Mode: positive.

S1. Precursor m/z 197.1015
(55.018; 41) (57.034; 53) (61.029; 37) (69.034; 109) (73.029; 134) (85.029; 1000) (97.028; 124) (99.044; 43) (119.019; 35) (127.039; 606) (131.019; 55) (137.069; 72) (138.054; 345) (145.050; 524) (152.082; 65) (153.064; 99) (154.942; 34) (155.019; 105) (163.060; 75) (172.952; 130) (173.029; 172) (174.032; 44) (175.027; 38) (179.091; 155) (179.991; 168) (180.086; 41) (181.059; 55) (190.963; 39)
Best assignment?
Losses from the precursor: H2O to 179.091. By mass alone: 69.034 C4H5O+, 57.034 C3H5O+. RT = 16 s

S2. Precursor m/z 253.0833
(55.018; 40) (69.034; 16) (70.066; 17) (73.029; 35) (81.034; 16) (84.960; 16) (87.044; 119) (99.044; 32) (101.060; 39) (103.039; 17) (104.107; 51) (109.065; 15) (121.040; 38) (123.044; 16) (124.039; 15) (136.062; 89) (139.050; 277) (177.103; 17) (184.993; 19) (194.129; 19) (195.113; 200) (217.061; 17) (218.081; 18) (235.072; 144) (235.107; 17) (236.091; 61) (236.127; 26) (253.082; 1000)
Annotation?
Losses from the precursor: H2O to 235.072. By mass alone: 139.050 C6H7N2O2+, 104.107 C5H14NO+, 103.039 C4H7O3+, 87.044 C4H7O2+, 81.034 C5H5O+, 73.029 C3H5O2+, 70.066 C4H8N+, 69.034 C4H5O+, 55.018 C3H3O+. Commonly read as 104.107 (choline), though other structures fit. RT = 25 s

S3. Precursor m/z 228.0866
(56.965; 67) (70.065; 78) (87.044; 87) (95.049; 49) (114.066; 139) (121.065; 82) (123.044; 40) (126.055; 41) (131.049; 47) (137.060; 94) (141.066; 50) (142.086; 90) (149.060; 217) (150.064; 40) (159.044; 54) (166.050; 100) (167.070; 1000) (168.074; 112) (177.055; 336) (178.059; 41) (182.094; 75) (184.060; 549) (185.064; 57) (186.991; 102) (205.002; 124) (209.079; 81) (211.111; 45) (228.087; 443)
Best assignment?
C10H14NO5+; most likely C10H13NO5 as [M+H]+. No structure assigned. RT = 27 s.
Peak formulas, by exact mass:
  70.065 = C4H8N+ (loss of C6H6O5)
  87.044 = C4H7O2+ (loss of C6H7NO3)
  95.049 = C6H7O+ (loss of C4H7NO4)
  121.065 = C8H9O+ (loss of C2H5NO4)
  126.055 = C6H8NO2+ (loss of C4H6O3)
  131.049 = C9H7O+ (loss of CH7NO4)
  137.060 = C8H9O2+ (loss of C2H5NO3)
  142.086 = C7H12NO2+ (loss of C3H2O3)
  149.060 = C9H9O2+ (loss of CH5NO3)
  166.050 = C8H8NO3+ (loss of C2H6O2)
  167.070 = C9H11O3+ (loss of CH3NO2)
  184.060 = C8H10NO4+ (loss of C2H4O)
  228.087 = precursor

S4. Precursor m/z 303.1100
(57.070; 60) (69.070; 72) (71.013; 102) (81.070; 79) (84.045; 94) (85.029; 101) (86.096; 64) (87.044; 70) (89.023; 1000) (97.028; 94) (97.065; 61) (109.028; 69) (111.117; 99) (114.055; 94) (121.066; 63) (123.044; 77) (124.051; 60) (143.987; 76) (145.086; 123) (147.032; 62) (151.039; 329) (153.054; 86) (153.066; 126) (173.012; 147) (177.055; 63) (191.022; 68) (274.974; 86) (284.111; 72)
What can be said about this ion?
By mass alone: 121.066 C8H9O+, 114.055 C5H8NO2+, 111.117 C8H15+, 89.023 C3H5O3+, 87.044 C4H7O2+, 86.096 C5H12N+, 85.029 C4H5O2+, 84.045 C4H6NO+, 81.070 C6H9+, 71.013 C3H3O2+, 69.070 C5H9+, 57.070 C4H9+. RT = 32 s

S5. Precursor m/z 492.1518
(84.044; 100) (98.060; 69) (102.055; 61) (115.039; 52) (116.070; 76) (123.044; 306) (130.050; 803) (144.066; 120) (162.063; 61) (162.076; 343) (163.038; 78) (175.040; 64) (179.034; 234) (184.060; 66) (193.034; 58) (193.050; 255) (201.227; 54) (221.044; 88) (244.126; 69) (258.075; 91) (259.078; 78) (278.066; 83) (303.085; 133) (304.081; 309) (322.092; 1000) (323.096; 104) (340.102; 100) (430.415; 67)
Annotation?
By mass alone: 144.066 C6H10NO3+, 130.050 C5H8NO3+, 116.070 C5H10NO2+, 115.039 C5H7O3+, 102.055 C4H8NO2+, 84.044 C4H6NO+. Ranked ion formulas (unconfirmed): C23H26NO11+ (97% of fragment height); C20H30NO11S+ (96% of fragment height). RT = 39 s

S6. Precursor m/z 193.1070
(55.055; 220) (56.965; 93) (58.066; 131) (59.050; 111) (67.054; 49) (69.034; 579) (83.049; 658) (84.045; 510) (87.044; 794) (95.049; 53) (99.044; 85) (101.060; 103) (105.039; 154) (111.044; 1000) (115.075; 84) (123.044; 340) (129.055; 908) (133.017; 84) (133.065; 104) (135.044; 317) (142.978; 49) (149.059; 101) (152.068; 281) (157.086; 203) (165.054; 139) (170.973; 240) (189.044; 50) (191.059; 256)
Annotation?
C8H17O5+; most likely C8H16O5 as [M+H]+. No structure assigned. RT = 44 s.
Peak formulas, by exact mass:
  55.055 = C4H7+ (loss of C4H10O5)
  59.050 = C3H7O+ (loss of C5H10O4)
  67.054 = C5H7+ (loss of C3H10O5)
  69.034 = C4H5O+ (loss of C4H12O4)
  83.049 = C5H7O+ (loss of C3H10O4)
  87.044 = C4H7O2+ (loss of C4H10O3)
  95.049 = C6H7O+ (loss of C2H10O4)
  99.044 = C5H7O2+ (loss of C3H10O3)
  101.060 = C5H9O2+ (loss of C3H8O3)
  111.044 = C6H7O2+ (loss of C2H10O3)
  115.075 = C6H11O2+ (loss of C2H6O3)
  123.044 = C7H7O2+ (loss of CH10O3)
  129.055 = C6H9O3+ (loss of C2H8O2)
  157.086 = C8H13O3+ (loss of 2 H2O)

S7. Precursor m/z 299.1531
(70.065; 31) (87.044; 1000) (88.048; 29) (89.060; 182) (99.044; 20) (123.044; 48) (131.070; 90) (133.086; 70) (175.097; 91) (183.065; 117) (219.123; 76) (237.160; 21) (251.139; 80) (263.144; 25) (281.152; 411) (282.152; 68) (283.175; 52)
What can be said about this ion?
By mass alone: 89.060 C4H9O2+, 87.044 C4H7O2+. Commonly read as 89.060 (polyethylene glycol unit), though other structures fit. RT = 81 s

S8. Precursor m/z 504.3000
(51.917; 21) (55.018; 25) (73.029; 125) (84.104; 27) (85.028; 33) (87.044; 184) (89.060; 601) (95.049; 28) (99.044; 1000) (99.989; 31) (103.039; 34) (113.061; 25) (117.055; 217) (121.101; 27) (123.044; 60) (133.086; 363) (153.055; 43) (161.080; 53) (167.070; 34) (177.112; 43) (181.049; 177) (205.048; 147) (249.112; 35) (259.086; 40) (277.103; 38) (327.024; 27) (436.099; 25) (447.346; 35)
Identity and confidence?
C21H46NO12+; most likely C21H42O12 as [M+NH4]+. No structure assigned. Class: Carboxylic acids and derivatives. RT = 125 s.
Structure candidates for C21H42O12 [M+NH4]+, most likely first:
  0.26 O=C(O)CCOCCOCCOCCOCCOCCOCCOCCOCCOCCO
  0.07 O=C(CCOCCOCCOCCOCCOCCOCCOCCOCCO)OCCO (in silico)
  0.67 none of these
Peak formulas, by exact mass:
  73.029 = C3H5O2+
  87.044 = C4H7O2+
  89.060 = C4H9O2+
  99.044 = C5H7O2+
  117.055 = C5H9O3+
  123.044 = C7H7O2+
  133.086 = C6H13O3+
  153.055 = C8H9O3+
  161.080 = C7H13O4+
  177.112 = C8H17O4+
  181.049 = C9H9O4+

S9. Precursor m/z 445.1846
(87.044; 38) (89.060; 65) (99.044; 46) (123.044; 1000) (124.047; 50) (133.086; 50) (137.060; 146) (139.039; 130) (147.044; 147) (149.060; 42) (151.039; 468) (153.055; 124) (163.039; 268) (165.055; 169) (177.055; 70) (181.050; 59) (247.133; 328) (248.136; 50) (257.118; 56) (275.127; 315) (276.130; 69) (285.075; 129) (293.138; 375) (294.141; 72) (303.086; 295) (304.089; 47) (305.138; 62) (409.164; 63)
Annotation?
C24H29O8+; most likely C24H28O8 as [M+H]+. No structure assigned. RT = 130 s.
Peak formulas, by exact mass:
  89.060 = C4H9O2+
  99.044 = C5H7O2+
  123.044 = C7H7O2+
  133.086 = C6H13O3+
  137.060 = C8H9O2+
  139.039 = C7H7O3+
  147.044 = C9H7O2+
  149.060 = C9H9O2+
  151.039 = C8H7O3+
  153.055 = C8H9O3+
  163.039 = C9H7O3+
  165.055 = C9H9O3+
  177.055 = C10H9O3+
  181.050 = C9H9O4+
  247.133 = C15H19O3+ (loss of C9H10O5)
  257.118 = C16H17O3+ (loss of C8H12O5)
  275.127 = C16H19O4+ (loss of C8H10O4)
  285.075 = C16H13O5+ (loss of C8H16O3)
  293.138 = C16H21O5+ (loss of C8H8O3)
  303.086 = C16H15O6+ (loss of C8H14O2)
  305.138 = C17H21O5+ (loss of C7H8O3)
  409.164 = C24H25O6+ (loss of 2 H2O)

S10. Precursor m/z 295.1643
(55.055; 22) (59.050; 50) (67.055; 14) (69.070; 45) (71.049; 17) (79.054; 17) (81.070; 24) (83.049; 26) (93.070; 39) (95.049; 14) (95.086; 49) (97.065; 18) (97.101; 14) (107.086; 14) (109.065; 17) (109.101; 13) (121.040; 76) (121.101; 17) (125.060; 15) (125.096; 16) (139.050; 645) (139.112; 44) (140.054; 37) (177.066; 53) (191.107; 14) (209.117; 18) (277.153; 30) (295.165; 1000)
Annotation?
Ion formula probably C13H24N2NaO4+. The call may need more than this one scan. RT = 137 s.
Structure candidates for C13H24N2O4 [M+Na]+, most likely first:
  0.10 CCCCC(=O)NC(CCCCNC(C)=O)C(=O)O (in silico)
  0.03 CC(=O)NCCCCC(NC(=O)CC(C)C)C(=O)O (in silico)
  0.87 none of these
Peak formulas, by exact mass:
  59.050 = C3H7O+
  69.070 = C5H9+
  93.070 = C7H9+
  95.086 = C7H11+
  121.040 = C6H5N2O+ (loss of C7H19NaO3)
  139.050 = C6H7N2O2+ (loss of C7H17NaO2)
  139.112 = C9H15O+ (loss of C4H9N2NaO3)
  277.153 = C13H22N2NaO3+ (loss of H2O)
  295.165 = precursor

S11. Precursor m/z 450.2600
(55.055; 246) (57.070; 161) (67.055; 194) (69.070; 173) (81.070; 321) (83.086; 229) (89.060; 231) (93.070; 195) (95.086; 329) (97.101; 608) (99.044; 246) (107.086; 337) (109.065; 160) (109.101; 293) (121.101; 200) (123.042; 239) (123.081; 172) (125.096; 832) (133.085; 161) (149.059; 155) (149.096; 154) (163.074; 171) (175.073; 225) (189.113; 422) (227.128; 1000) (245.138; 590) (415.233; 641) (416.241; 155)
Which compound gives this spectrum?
By mass alone: 121.101 C9H13+, 109.101 C8H13+, 107.086 C8H11+, 97.101 C7H13+, 95.086 C7H11+, 93.070 C7H9+, 89.060 C4H9O2+, 83.086 C6H11+, 81.070 C6H9+, 69.070 C5H9+, 67.055 C5H7+, 57.070 C4H9+, 55.055 C4H7+. Commonly read as 89.060 (polyethylene glycol unit), though other structures fit. RT = 205 s

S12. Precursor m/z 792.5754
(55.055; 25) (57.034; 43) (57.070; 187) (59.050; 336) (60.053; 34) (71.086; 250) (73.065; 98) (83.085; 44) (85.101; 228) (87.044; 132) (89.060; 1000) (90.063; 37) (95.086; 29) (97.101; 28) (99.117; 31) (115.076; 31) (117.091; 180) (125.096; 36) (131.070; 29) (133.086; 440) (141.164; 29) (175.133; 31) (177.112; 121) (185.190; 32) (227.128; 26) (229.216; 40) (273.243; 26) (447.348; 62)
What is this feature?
By mass alone: 89.060 C4H9O2+, 87.044 C4H7O2+, 85.101 C6H13+, 73.065 C4H9O+, 71.086 C5H11+, 59.050 C3H7O+, 57.070 C4H9+. Commonly read as 89.060 (polyethylene glycol unit), though other structures fit. RT = 246 s

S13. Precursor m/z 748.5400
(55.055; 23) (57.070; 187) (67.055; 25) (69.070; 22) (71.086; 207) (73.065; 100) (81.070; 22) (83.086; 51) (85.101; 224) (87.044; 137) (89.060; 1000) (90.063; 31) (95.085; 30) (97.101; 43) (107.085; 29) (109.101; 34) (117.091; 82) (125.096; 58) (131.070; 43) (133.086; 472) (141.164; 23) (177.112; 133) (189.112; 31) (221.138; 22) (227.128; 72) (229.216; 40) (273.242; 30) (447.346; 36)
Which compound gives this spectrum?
Tentatively CCCCCCCCCCOCCOCCOCCOCCOCCOCCOCCOCCOCCOCCOCCOCCOCCO or a related isomer (C36H74O14, [M+NH4]+). Class: Organooxygen compounds. RT = 247 s.
Structure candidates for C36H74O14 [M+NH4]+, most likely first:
  0.59 CCCCCCCCCCOCCOCCOCCOCCOCCOCCOCCOCCOCCOCCOCCOCCOCCO
  0.41 none of these
Peak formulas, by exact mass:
  57.070 = C4H9+
  71.086 = C5H11+
  73.065 = C4H9O+
  83.086 = C6H11+
  85.101 = C6H13+
  87.044 = C4H7O2+
  89.060 = C4H9O2+
  97.101 = C7H13+
  117.091 = C6H13O2+
  125.096 = C8H13O+
  131.070 = C6H11O3+
  133.086 = C6H13O3+
  177.112 = C8H17O4+
  227.128 = C12H19O4+
  229.216 = C14H29O2+

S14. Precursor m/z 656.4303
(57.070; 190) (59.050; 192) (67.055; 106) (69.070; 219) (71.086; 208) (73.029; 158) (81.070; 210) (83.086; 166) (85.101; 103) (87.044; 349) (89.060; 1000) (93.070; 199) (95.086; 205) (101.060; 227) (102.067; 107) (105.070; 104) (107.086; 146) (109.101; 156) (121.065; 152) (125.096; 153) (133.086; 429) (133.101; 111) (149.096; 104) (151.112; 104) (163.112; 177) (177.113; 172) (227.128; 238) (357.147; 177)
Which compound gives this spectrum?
By mass alone: 163.112 C11H15O+, 133.101 C10H13+, 109.101 C8H13+, 107.086 C8H11+, 105.070 C8H9+, 95.086 C7H11+, 93.070 C7H9+, 89.060 C4H9O2+, 87.044 C4H7O2+, 85.101 C6H13+, 83.086 C6H11+, 81.070 C6H9+, 73.029 C3H5O2+, 71.086 C5H11+, 69.070 C5H9+, 67.055 C5H7+, 59.050 C3H7O+, 57.070 C4H9+. Commonly read as 89.060 (polyethylene glycol unit), though other structures fit. RT = 249 s

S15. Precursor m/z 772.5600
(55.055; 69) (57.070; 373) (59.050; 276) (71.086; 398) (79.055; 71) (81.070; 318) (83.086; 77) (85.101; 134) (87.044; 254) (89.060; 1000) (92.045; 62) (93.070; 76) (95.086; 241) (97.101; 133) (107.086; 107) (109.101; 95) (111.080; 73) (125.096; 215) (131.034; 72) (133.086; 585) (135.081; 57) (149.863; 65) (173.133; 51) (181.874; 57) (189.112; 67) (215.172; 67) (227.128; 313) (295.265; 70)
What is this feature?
By mass alone: 173.133 C13H17+, 133.086 C6H13O3+, 109.101 C8H13+, 107.086 C8H11+, 97.101 C7H13+, 95.086 C7H11+, 93.070 C7H9+, 89.060 C4H9O2+, 87.044 C4H7O2+, 85.101 C6H13+, 83.086 C6H11+, 81.070 C6H9+, 79.055 C6H7+, 71.086 C5H11+, 59.050 C3H7O+, 57.070 C4H9+, 55.055 C4H7+. Commonly read as 133.086 (polyethylene glycol unit), 89.060 (polyethylene glycol unit), though other structures fit. RT = 345 s

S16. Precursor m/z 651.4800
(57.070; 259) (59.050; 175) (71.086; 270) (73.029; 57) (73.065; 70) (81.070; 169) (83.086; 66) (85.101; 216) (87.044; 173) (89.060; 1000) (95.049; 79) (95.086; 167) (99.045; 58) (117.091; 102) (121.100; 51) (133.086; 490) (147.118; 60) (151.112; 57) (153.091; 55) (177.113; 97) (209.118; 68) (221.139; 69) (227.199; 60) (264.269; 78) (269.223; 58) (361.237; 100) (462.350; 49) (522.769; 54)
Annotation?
By mass alone: 151.112 C10H15O+, 147.118 C11H15+, 99.045 C5H7O2+, 95.086 C7H11+, 89.060 C4H9O2+, 87.044 C4H7O2+, 85.101 C6H13+, 83.086 C6H11+, 81.070 C6H9+, 73.065 C4H9O+, 73.029 C3H5O2+, 71.086 C5H11+, 59.050 C3H7O+, 57.070 C4H9+. Commonly read as 89.060 (polyethylene glycol unit), though other structures fit. Ranked ion formulas (unconfirmed): C38H67O8+ (96% of fragment height). RT = 362 s

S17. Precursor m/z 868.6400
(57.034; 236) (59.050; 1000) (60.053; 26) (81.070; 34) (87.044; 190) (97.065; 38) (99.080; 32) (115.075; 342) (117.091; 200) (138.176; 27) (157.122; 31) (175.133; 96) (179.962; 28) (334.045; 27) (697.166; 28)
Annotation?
By mass alone: 87.044 C4H7O2+, 59.050 C3H7O+, 57.034 C3H5O+. RT = 379 s

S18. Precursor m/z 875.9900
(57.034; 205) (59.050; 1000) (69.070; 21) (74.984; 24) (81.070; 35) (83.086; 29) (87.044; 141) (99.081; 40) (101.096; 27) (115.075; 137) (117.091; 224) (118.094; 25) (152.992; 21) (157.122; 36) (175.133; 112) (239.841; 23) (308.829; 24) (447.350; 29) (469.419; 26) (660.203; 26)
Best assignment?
By mass alone: 87.044 C4H7O2+, 59.050 C3H7O+, 57.034 C3H5O+. RT = 410 s

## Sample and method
Organism or sample type: Homo sapiens
Acquired on: Q Exactive
Run details: time: day 3; extract: ethanol-water (9:1); material: arm skin swab; method: C18 reverse phase, positive ESI, Q Exactive
Keywords: SEED, untargeted metabolomics, fecal
MassIVE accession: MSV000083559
